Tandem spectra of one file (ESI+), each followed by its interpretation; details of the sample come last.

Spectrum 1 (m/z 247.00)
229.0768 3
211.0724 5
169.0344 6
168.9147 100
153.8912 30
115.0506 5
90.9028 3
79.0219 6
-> Reads as inorganic or metal-containing ion. Retention 1.2 min.

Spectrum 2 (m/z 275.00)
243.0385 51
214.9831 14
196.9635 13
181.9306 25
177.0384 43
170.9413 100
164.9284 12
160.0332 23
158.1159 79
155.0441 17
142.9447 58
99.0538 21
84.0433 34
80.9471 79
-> Reads as inorganic or metal-containing ion. This scan alone may not settle the call. Retention 1.2 min.

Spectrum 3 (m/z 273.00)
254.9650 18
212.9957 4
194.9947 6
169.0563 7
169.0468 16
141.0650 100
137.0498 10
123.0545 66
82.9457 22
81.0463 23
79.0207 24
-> Reads as inorganic or metal-containing ion. This scan alone may not settle the call. Retention 1.3 min.

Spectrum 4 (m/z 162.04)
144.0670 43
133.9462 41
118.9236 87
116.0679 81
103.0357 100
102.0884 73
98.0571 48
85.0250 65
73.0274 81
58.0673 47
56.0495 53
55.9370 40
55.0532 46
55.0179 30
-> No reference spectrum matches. No confident formula. By mass alone: 56.0495 C3H6N+, 55.0179 C3H3O+. Retention 1.3 min.

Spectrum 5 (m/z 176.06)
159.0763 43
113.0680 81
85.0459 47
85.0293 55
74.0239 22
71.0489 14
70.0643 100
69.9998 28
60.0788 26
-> Reads as inorganic or metal-containing ion. This scan alone may not settle the call. Retention 1.3 min.

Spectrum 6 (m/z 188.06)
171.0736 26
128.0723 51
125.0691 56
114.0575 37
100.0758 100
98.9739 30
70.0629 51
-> Reads as inorganic or metal-containing ion. This scan alone may not settle the call. Retention 1.3 min.

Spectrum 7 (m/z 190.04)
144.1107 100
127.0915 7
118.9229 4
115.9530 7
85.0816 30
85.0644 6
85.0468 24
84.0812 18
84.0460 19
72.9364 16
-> Reads as inorganic or metal-containing ion. This scan alone may not settle the call. Retention 1.3 min.

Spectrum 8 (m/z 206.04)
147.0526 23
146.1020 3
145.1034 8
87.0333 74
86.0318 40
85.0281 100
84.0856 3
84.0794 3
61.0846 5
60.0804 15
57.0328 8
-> Reads as inorganic or metal-containing ion. This scan alone may not settle the call. Retention 1.3 min.

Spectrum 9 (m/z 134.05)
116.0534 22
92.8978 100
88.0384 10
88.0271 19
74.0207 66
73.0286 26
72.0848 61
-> Reads as inorganic or metal-containing ion. This scan alone may not settle the call. Retention 1.3 min.

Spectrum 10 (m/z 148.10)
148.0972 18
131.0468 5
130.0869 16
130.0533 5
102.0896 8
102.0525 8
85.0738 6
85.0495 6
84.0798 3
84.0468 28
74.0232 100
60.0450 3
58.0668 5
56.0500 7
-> Reads as inorganic or metal-containing ion. This scan alone may not settle the call. Retention 1.3 min.

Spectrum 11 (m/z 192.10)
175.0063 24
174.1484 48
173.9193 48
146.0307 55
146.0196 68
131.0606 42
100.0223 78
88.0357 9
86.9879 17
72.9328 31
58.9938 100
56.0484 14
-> Reads as inorganic or metal-containing ion. This scan alone may not settle the call. Retention 1.3 min.

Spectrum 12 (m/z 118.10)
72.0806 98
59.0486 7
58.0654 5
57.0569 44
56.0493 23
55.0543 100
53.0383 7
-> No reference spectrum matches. No confident formula. Retention 1.3 min.

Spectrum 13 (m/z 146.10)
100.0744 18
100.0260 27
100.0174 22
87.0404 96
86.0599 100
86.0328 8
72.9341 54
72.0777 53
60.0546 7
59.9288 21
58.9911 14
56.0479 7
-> Reads as inorganic or metal-containing ion. This scan alone may not settle the call. Retention 1.3 min.

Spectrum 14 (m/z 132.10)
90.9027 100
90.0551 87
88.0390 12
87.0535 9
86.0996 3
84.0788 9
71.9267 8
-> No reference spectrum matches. No confident formula. By mass alone: 88.0390 C3H6NO2+. Retention 1.3 min.

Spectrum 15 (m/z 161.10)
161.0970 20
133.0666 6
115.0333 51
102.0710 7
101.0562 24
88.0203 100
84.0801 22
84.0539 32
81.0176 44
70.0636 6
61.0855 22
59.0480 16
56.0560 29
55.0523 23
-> Reads as inorganic or metal-containing ion. This scan alone may not settle the call. Retention 1.3 min.

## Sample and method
Sample origin: Mus musculus
Instrument: ABI Sciex 5600 TripleTOF
Material: serum
Treatment: none (chow diet)
Genotype: wild type
This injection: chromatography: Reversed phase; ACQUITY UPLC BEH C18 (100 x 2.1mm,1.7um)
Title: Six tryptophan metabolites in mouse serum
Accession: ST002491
